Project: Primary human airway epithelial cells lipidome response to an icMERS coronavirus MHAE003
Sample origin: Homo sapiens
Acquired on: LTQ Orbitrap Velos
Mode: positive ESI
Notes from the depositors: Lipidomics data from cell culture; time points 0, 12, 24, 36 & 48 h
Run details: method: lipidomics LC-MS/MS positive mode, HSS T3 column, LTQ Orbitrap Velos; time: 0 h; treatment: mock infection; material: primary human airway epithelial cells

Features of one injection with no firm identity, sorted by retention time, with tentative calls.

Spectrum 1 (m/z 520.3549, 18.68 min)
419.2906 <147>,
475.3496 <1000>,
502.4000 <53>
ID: Best ion formula, uncertain: C30H51NO4P+. This scan alone may not settle the call. Some main peaks are unassigned, so the spectrum may be mixed.

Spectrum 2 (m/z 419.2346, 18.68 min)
123.0804 <44> "C8H11O+",
251.0466 <307> "C12H12O4P+ (loss of C12H24)",
307.1089 <1000> "C16H20O4P+ (loss of C8H16)",
331.2969 <34>,
363.1715 <905> "C20H28O4P+ (loss of C4H8)",
401.3044 <45>
ID: [M+H]+ of C24H35O4P; a weak lead is CC(C)(C)c1ccc(OP(=O)(O)Oc2ccccc2C(C)(C)C)c(C(C)(C)C)c1 or something close to it. Class: Organic phosphoric acids and derivatives.
Possible structures for C24H35O4P [M+H]+ (probability): CC(C)(C)c1ccc(OP(=O)(O)Oc2ccccc2C(C)(C)C)c(C(C)(C)C)c1, p=0.11 | CC(C)(C)c1ccc(OP(=O)(O)Oc2ccc(C(C)(C)C)cc2C(C)(C)C)cc1 (in silico), p=0.05 | something else, p=0.84

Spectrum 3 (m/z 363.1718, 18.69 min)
251.0468 <1000> "C12H12O4P+ (loss of C8H16)",
307.1092 <999> "C16H20O4P+ (loss of C4H8)",
363.1716 <290> "C20H28O4P+ precursor"
ID: C20H28O4P+; most likely C20H27O4P as [M+H]+. No structure assigned. Class: Organic phosphoric acids and derivatives.
Possible structures for C20H27O4P [M+H]+ (probability): bis(4-tert-butylphenyl) hydrogen phosphate, CC(C)(C)c1ccc(OP(=O)(O)Oc2ccc(C(C)(C)C)cc2)cc1, p=0.28 | bis(2-tert-butylphenyl) hydrogen phosphate, CC(C)(C)c1ccccc1OP(=O)(O)Oc1ccccc1C(C)(C)C, p=0.08 | something else, p=0.64

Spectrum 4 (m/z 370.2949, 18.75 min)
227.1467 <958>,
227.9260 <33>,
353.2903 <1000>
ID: Best ion formula, uncertain: C21H40NO4+.

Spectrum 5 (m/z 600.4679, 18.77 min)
97.1012 <49> "C7H13+",
111.1168 <43> "C8H15+",
113.1325 <32>,
117.0910 <109> "C6H13O2+",
131.0700 <35>,
133.0858 <1000> "C6H13O3+",
140.1433 <78>,
177.1120 <268> "C8H17O4+",
257.2470 <43> "C16H33O2+"
ID: [M+NH4]+ of C30H62O10; probably Polidocanol, CCCCCCCCCCCCOCCOCCOCCOCCOCCOCCOCCOCCOCCO or a near isomer. Class: Organooxygen compounds.
Possible structures for C30H62O10 [M+NH4]+ (probability): Polidocanol, CCCCCCCCCCCCOCCOCCOCCOCCOCCOCCOCCOCCOCCO, p=0.90 | something else, p=0.10

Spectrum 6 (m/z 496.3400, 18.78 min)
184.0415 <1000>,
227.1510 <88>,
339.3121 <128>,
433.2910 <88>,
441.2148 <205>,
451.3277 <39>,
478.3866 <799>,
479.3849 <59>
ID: Best ion formula, uncertain: C24H51NO7P+. This scan alone may not settle the call. Some main peaks are unassigned, so the spectrum may be mixed.

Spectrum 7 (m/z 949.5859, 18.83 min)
251.0734 <67>,
307.1136 <121> "C23H15O+",
363.1789 <596>,
419.2624 <580>,
475.3216 <1000>,
475.9999 <44>,
931.7582 <59>,
932.7706 <42>,
949.5898 <103> "C56H87O8P2+ precursor"
ID: Best ion formula, uncertain: C56H87O8P2+. This scan alone may not settle the call.
Possible structures for C28H43O4P [2M+H]+ (probability): bis(2,4-ditert-butylphenyl) hydrogen phosphate, CC(C)(C)c1ccc(OP(=O)(O)Oc2ccc(C(C)(C)C)cc2C(C)(C)C)c(C(C)(C)C)c1, p=0.29 | bis(2,6-ditert-butylphenyl) hydrogen phosphate, CC(C)(C)c1cccc(C(C)(C)C)c1OP(=O)(O)Oc1c(C(C)(C)C)cccc1C(C)(C)C, p=0.03 | something else, p=0.68

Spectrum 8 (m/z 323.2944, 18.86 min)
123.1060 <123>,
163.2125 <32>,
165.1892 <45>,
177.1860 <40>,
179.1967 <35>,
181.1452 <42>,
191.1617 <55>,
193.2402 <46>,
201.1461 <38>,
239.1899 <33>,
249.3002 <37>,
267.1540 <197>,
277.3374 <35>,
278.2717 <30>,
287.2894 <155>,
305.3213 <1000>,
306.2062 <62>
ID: Ion formula C21H39O2+; adduct and structure open. This scan alone may not settle the call. Some main peaks are unassigned, so the spectrum may be mixed.
